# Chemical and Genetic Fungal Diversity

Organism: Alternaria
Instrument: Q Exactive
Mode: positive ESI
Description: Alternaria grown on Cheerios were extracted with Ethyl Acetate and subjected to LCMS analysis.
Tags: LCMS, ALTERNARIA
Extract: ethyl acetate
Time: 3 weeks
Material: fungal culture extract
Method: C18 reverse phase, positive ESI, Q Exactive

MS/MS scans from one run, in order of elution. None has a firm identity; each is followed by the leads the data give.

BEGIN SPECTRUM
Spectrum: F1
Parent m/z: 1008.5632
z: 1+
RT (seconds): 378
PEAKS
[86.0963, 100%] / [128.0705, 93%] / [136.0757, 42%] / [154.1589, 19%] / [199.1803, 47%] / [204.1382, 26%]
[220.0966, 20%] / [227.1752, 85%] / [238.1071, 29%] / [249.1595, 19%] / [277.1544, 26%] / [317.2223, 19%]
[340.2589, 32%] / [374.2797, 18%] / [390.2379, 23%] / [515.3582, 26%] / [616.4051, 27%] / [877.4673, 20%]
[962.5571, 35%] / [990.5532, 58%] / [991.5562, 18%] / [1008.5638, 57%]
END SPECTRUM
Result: Mass differences fit H2O to 990.5532, CH2O2 to 962.5571. By mass alone: 154.1589 C10H20N+, 136.0757 C8H10NO+, 128.0705 C6H10NO2+, 86.0963 C5H12N+. Formula: undetermined. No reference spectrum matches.

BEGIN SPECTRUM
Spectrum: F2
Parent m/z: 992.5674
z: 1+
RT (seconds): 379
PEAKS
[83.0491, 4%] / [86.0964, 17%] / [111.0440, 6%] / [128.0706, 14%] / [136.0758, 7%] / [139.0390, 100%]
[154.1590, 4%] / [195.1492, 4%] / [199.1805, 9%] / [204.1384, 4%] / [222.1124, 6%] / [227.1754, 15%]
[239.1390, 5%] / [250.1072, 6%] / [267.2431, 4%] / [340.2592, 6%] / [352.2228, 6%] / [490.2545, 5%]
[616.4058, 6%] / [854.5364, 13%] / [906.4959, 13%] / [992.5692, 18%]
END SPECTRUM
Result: By mass alone: 139.0390 C7H7O3+, 136.0758 C8H10NO+, 128.0706 C6H10NO2+, 111.0440 C6H7O2+, 86.0964 C5H12N+. Formula: undetermined. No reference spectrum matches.

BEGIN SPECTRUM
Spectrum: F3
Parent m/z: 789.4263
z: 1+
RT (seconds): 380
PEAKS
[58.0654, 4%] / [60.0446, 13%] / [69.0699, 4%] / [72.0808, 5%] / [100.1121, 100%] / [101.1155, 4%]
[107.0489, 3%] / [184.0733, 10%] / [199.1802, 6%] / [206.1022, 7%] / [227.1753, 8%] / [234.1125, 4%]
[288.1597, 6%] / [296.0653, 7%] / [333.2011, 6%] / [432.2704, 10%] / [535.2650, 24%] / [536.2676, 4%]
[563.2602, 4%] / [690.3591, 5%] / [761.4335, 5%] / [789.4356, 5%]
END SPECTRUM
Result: By mass alone: 100.1121 C6H14N+, 60.0446 C2H6NO+. Formula: undetermined. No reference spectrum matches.

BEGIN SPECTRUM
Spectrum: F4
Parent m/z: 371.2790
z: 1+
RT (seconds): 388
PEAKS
[55.0545, 28%] C4H7+ / [67.0543, 48%] C5H7+ / [69.0699, 37%] C5H9+ / [71.0856, 97%] C5H11+ / [81.0699, 93%] C6H9+ / [93.0699, 29%] C7H9+
[95.0855, 86%] C7H11+ / [97.1011, 71%] C7H13+ / [99.0804, 100%] C6H11O+ / [101.0597, 32%] C5H9O2+ / [107.0855, 35%] C8H11+ / [109.1012, 48%] C8H13+
[111.0440, 32%] C6H7O2+ / [129.0546, 56%] C6H9O3+ / [135.1167, 32%] C10H15+ / [147.0651, 72%] C6H11O4+ / [147.1167, 68%] C11H15+ / [163.1481, 29%] C12H19+
[165.1273, 43%] C11H17O+ / [261.2211, 44%] C18H29O+ / [279.2318, 93%] C18H31O2+ (loss of C3H8O3) / [353.2681, 100%] C21H37O4+ (loss of H2O)
END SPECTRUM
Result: A weak lead: MG 18:2;O, C21H38O5, [M+H]+. Estimated probability 0.68.

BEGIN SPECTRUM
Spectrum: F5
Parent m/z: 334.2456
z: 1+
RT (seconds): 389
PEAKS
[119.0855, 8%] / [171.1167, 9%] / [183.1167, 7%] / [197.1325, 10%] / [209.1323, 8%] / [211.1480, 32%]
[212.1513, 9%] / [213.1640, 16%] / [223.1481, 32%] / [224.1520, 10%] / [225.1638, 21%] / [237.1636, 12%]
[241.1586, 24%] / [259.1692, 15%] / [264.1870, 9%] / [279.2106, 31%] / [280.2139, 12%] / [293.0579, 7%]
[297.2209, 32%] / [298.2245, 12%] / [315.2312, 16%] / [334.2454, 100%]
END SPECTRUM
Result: By mass alone: 119.0855 C9H11+. Formula: undetermined. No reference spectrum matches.

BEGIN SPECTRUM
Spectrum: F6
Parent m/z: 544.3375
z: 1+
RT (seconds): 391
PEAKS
[57.0702, 3%] / [69.0699, 7%] C5H9+ / [71.0854, 3%] / [81.0698, 5%] C6H9+ / [83.0856, 6%] C6H11+ / [86.0964, 35%] C5H12N+
[95.0855, 6%] C7H11+ / [97.1012, 5%] C7H13+ / [107.0855, 3%] / [109.1012, 5%] C8H13+ / [121.1012, 5%] / [135.1169, 3%]
[146.9817, 100%] C2H5NaO4P+ / [188.0081, 5%] C4H8NNaO4P+ / [339.2890, 36%] C21H39O3+ / [340.2918, 4%] / [361.2716, 3%] / [485.2636, 52%] C23H43NaO7P+ (loss of C3H9N)
[486.2678, 8%] / [515.3344, 6%] / [527.3341, 9%] / [544.3380, 42%] precursor
END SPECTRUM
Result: Probably LPC 18:1, C26H52NO7P, as [M+Na]+. Estimated probability 0.90.

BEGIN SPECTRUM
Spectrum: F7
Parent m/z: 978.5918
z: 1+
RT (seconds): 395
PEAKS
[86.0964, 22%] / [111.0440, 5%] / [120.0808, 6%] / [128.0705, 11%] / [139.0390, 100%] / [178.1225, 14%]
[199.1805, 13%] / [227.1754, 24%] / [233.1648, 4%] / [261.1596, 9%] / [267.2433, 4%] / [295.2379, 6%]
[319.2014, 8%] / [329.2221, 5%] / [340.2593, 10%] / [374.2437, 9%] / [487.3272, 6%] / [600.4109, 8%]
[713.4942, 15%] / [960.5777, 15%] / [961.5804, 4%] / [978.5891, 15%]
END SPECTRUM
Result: By mass alone: 139.0390 C7H7O3+, 128.0705 C6H10NO2+, 120.0808 C8H10N+, 111.0440 C6H7O2+, 86.0964 C5H12N+. Formula: undetermined. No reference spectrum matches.

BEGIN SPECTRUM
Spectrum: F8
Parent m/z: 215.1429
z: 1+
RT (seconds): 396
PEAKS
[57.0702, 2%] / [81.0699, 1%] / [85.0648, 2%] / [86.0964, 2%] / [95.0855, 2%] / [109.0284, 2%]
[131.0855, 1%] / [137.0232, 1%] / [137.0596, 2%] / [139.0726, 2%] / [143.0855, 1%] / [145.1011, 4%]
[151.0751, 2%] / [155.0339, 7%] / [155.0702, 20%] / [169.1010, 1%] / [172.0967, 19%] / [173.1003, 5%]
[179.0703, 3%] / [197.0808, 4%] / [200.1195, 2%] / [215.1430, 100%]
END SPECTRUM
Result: The ion is C15H19O+. Possibly formed in the source.

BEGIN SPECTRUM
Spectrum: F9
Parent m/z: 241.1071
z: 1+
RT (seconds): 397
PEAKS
[93.0698, 4%] C7H9+ / [95.0491, 4%] / [107.0855, 8%] C8H11+ / [111.0440, 23%] C6H7O2+ / [135.0804, 9%] C9H11O+ / [139.0389, 11%] C7H7O3+
[142.0499, 8%] / [153.0909, 100%] C9H13O2+ (loss of C3H4O3) / [154.0943, 14%] / [157.0495, 35%] C7H9O4+ (loss of C5H8O) / [158.0529, 4%] / [163.0752, 12%] C10H11O2+ (loss of C2H6O3)
[165.0909, 5%] C10H13O2+ (loss of C2H4O3) / [181.0859, 38%] C10H13O3+ (loss of C2H4O2) / [182.0894, 8%] / [198.1125, 22%] / [199.0966, 56%] C10H15O4+ (loss of C2H2O) / [199.1158, 100%]
[200.0997, 11%] / [200.1180, 17%] / [201.1120, 4%] / [241.1052, 5%] precursor
END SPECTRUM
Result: Likely formula C12H16O5 ([M+H]+, ion C12H17O5+). Estimated probability 0.89.

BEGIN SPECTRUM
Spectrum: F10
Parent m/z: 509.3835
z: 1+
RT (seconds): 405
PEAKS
[69.0336, 18%] C4H5O+ / [71.0492, 33%] C4H7O+ / [81.0699, 24%] C6H9+ / [93.0698, 20%] C7H9+ / [95.0855, 29%] C7H11+ / [107.0855, 38%] C8H11+
[109.1012, 41%] C8H13+ / [119.0855, 20%] C9H11+ / [121.1012, 24%] / [125.0961, 100%] C8H13O+ / [127.1117, 88%] C8H15O+ / [133.1011, 20%] C10H13+
[135.1168, 30%] C10H15+ / [145.1012, 20%] C11H13+ / [147.1167, 25%] C11H15+ / [155.1066, 52%] C9H15O2+ / [157.1011, 24%] C12H13+ / [159.1168, 42%] C12H15+
[181.1224, 21%] C11H17O2+ / [377.3199, 91%] C28H41+ / [437.3405, 19%] C30H45O2+ (loss of H8O4) / [455.3522, 28%] C30H47O3+ (loss of 3 H2O)
END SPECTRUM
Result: [M+H]+ of C30H52O6; a weak lead is 2alpha,3beta,12alpha,21,24(R),25-Hexahydroxylanost-8-ene, CC(C)(O)C(O)CCC(CO)C1CCC2(C)C3=C(CC(O)C12C)C1(C)CC(O)C(O)C(C)(C)C1CC3 or something close to it. Estimated probability 0.50.
Candidates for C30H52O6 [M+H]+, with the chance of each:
  2alpha,3beta,12alpha,21,24(R),25-Hexahydroxylanost-8-ene, CC(C)(O)C(O)CCC(CO)C1CCC2(C)C3=C(CC(O)C12C)C1(C)CC(O)C(O)C(C)(C)C1CC3 19%
  something else 81%

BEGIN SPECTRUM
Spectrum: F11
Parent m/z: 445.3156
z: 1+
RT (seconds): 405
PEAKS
[55.0545, 9%] C4H7+ / [61.0286, 9%] C2H5O2+ / [67.0543, 21%] C5H7+ / [69.0336, 100%] C4H5O+ / [69.0699, 9%] C5H9+ / [81.0699, 29%] C6H9+
[83.0491, 32%] C5H7O+ / [83.0855, 11%] C6H11+ / [85.0284, 18%] C4H5O2+ / [87.0440, 10%] C4H7O2+ / [95.0855, 30%] C7H11+ / [99.0440, 26%] C5H7O2+
[109.1012, 18%] C8H13+ / [111.0440, 33%] C6H7O2+ / [123.1168, 11%] C9H15+ / [129.0546, 92%] C6H9O3+ / [147.0651, 39%] C6H11O4+ / [165.0757, 28%] C6H13O5+
[245.2263, 16%] / [263.2368, 21%] C18H31O+ / [409.2946, 37%] C24H41O5+ (loss of 2 H2O) / [427.1004, 16%]
END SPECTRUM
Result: A weak lead: FA 18:2 ester of mannitol, C24H44O7, [M+H]+. Estimated probability 0.51.

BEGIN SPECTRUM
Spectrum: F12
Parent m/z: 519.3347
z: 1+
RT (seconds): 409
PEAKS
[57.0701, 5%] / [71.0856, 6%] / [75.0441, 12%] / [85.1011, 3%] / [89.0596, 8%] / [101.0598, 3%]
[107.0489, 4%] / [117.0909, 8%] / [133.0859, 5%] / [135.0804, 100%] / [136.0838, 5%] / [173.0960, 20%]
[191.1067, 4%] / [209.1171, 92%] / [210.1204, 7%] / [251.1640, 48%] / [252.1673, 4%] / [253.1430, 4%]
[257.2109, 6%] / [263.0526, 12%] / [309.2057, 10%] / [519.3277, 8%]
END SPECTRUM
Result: By mass alone: 135.0804 C9H11O+, 117.0909 C6H13O2+, 89.0596 C4H9O2+, 75.0441 C3H7O2+, 71.0856 C5H11+, 57.0701 C4H9+. Formula: undetermined. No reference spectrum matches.

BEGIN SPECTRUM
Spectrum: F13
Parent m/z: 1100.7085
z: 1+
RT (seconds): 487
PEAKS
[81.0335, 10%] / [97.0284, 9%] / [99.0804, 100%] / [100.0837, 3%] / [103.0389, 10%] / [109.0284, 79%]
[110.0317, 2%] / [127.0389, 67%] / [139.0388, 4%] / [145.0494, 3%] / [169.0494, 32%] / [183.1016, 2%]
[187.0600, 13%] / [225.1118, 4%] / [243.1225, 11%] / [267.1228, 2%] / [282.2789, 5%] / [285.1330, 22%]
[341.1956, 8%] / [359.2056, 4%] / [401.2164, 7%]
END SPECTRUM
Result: By mass alone: 169.0494 C8H9O4+, 127.0389 C6H7O3+, 109.0284 C6H5O2+, 103.0389 C4H7O3+, 99.0804 C6H11O+, 97.0284 C5H5O2+, 81.0335 C5H5O+. Formula: undetermined. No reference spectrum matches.

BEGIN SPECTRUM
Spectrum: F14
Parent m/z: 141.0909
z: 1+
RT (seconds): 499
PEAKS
[55.0181, 12%] C3H3O+ (loss of C5H10O) / [67.0544, 17%] C5H7+ (loss of C3H6O2) / [68.9972, 9%] C3HO2+ (loss of C5H12) / [69.0698, 7%] C5H9+ (loss of C3H4O2) / [71.0128, 30%] C3H3O2+ (loss of C5H10) / [71.0492, 6%] C4H7O+ (loss of C4H6O)
[81.0335, 7%] C5H5O+ (loss of C3H8O) / [81.0699, 8%] C6H9+ (loss of C2H4O2) / [85.0760, 7%] / [95.0492, 25%] C6H7O+ (loss of C2H6O) / [95.0856, 21%] C7H11+ (loss of CH2O2) / [97.0281, 6%] C5H5O2+ (loss of C3H8)
[97.0648, 10%] C6H9O+ (loss of C2H4O) / [99.0441, 22%] C5H7O2+ (loss of C3H6) / [100.0393, 11%] / [112.0869, 15%] / [113.0596, 12%] C6H9O2+ (loss of C2H4) / [115.0389, 11%]
[118.9674, 11%] / [123.0440, 10%] / [125.0233, 6%] / [141.0910, 100%] precursor
END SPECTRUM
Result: Likely formula C8H12O2 ([M+H]+, ion C8H13O2+). Estimated probability 0.89.
Candidates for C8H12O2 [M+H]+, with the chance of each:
  2,2-diethylcyclobutane-1,3-dione, CCC1(CC)C(=O)CC1=O 18%
  oct-1-ene-1,3-dione, CCCCCC(=O)C=C=O 3%
  something else 79%

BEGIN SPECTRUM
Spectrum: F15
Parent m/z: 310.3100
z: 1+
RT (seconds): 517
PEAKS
[55.0545, 31%] C4H7+ / [57.0701, 68%] C4H9+ / [69.0699, 87%] C5H9+ / [70.0732, 31%] / [71.0855, 45%] C5H11+ / [81.0698, 51%] C6H9+
[83.0854, 100%] C6H11+ / [84.0888, 46%] / [95.0854, 53%] C7H11+ / [96.0888, 27%] / [97.1011, 83%] C7H13+ / [98.1044, 45%]
[100.0756, 31%] C5H10NO+ / [109.1011, 32%] C8H13+ / [111.1167, 36%] C8H15+ / [112.1200, 25%] / [114.0913, 31%] C6H12NO+ / [121.1011, 29%]
[135.1167, 28%] C10H15+ / [136.1201, 32%] / [276.2764, 62%] / [294.2869, 72%]
END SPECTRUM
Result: A weak lead: FA 20:1 amide, C20H39NO, [M+H]+. Estimated probability 0.61.

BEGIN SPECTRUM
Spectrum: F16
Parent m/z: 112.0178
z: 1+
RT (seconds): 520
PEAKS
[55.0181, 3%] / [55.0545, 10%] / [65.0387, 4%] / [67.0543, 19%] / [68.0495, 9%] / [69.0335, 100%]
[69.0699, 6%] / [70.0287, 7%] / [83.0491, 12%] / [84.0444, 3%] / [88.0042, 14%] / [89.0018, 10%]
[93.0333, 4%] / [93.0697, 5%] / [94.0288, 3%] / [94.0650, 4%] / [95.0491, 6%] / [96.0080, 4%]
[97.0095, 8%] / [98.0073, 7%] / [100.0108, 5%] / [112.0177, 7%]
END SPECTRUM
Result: Formula: undetermined. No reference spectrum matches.

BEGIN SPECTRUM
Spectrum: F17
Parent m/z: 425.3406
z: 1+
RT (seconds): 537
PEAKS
[55.0545, 4%] / [57.0702, 9%] C4H9+ / [67.0544, 3%] / [69.0700, 100%] C5H9+ / [81.0699, 14%] C6H9+ / [83.0855, 50%] C6H11+
[93.0699, 3%] / [95.0855, 10%] C7H11+ / [97.1012, 6%] C7H13+ / [107.0855, 6%] C8H11+ / [109.1012, 9%] C8H13+ / [121.1012, 7%]
[123.1167, 5%] C9H15+ / [133.1013, 3%] / [135.1168, 5%] C10H15+ / [137.1324, 3%] / [139.1480, 4%] C10H19+ from *C(C)C=CC(CC)C(C)C / [149.1325, 4%] C11H17+
[167.0704, 6%] / [173.0963, 7%] C12H13O+ / [191.1068, 10%] C12H15O2+ / [425.3413, 98%] precursor
END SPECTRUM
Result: Likely stigmasta-4,22-diene-3,6-dione, CCC(C=CC(C)C1CCC2C3CC(=O)C4=CC(=O)CCC4(C)C3CCC12C)C(C)C (C29H44O2, [M+H]+). Estimated probability 0.74.
Candidates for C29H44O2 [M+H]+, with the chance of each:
  stigmasta-4,22-diene-3,6-dione, CCC(C=CC(C)C1CCC2C3CC(=O)C4=CC(=O)CCC4(C)C3CCC12C)C(C)C 74%
  something else 26%

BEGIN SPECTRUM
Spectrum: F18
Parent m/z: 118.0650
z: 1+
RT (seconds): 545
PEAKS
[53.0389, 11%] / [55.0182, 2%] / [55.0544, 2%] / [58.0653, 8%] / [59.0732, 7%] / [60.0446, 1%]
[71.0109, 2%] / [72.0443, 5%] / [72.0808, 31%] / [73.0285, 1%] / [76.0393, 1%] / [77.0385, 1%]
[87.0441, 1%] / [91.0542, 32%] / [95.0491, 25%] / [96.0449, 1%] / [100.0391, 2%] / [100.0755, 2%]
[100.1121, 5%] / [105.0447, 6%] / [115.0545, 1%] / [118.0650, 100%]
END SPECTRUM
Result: Ion formula probably C8H8N+.

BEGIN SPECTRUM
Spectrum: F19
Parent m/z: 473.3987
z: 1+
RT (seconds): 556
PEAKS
[81.0698, 25%] C6H9+ / [93.0698, 19%] C7H9+ / [95.0855, 34%] C7H11+ / [107.0855, 25%] C8H11+ / [109.1011, 100%] C8H13+ / [119.0854, 17%] C9H11+
[121.1011, 22%] / [123.1167, 13%] C9H15+ / [127.1117, 20%] C8H15O+ / [133.1011, 15%] C10H13+ / [135.1167, 29%] C10H15+ / [137.0960, 24%] C9H13O+
[147.1167, 29%] C11H15+ / [149.1324, 25%] C11H17+ / [153.1272, 14%] C10H17O+ / [175.1480, 12%] C13H19+ / [193.1587, 23%] C13H21O+ / [305.1297, 20%]
[361.1919, 44%] / [417.2546, 19%] / [423.3617, 19%] C30H47O+ (loss of CH6O2) / [441.3722, 15%] C30H49O2+ (loss of CH4O)
END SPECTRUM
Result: Likely formula C31H52O3 ([M+H]+, ion C31H53O3+). Estimated probability 0.82.

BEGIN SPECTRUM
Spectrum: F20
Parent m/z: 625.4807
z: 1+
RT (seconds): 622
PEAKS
[67.0544, 10%] C5H7+ / [69.0701, 7%] C5H9+ / [79.0543, 25%] C6H7+ / [81.0699, 25%] C6H9+ / [93.0698, 21%] C7H9+ / [95.0854, 17%] C7H11+
[97.0648, 8%] C6H9O+ / [107.0856, 16%] C8H11+ / [109.1011, 28%] C8H13+ / [119.0859, 12%] C9H11+ / [121.1011, 48%] / [123.1169, 18%] C9H15+
[125.0596, 33%] C7H9O2+ / [131.0855, 7%] C10H11+ / [133.1013, 7%] C10H13+ / [135.1169, 15%] C10H15+ / [137.0962, 9%] C9H13O+ / [147.1171, 7%] C11H15+
[149.0963, 16%] C10H13O+ / [149.1323, 7%] C11H17+ / [167.1066, 100%] C10H15O2+ / [185.1173, 56%] C10H17O3+
END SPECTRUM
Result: Ion formula probably C38H66NaO5+. This ion alone may not settle the call. Estimated probability 0.65.

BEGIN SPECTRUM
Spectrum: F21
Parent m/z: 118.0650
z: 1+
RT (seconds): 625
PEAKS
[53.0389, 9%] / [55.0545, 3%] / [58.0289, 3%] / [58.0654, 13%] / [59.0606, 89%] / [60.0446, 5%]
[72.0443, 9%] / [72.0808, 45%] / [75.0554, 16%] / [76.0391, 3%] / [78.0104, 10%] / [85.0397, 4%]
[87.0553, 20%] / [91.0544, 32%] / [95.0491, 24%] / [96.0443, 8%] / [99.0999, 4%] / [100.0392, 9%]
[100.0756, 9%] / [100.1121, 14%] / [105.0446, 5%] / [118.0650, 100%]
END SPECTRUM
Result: Ion formula probably C8H8N+.

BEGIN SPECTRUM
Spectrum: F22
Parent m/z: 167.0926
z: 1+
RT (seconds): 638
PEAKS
[59.0606, 4%] / [67.0543, 2%] / [79.0542, 13%] / [81.0699, 5%] / [83.0603, 5%] C4H7N2+ (loss of C3H4N2O) / [85.0760, 3%]
[93.0699, 9%] / [97.0648, 6%] / [107.0855, 3%] / [109.0760, 7%] C6H9N2+ (loss of CH2N2O) / [111.0440, 5%] / [111.0916, 3%]
[121.1011, 18%] / [123.0804, 3%] / [124.0869, 19%] C6H10N3+ (loss of HNCO) / [125.0600, 18%] / [125.0821, 100%] C5H9N4+ (loss of C2H2O) / [126.0860, 3%]
[126.1024, 4%] / [149.0964, 6%] / [150.1024, 9%] / [167.0922, 15%] precursor
END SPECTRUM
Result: Likely formula C7H10N4O ([M+H]+, ion C7H11N4O+). Estimated probability 0.77.
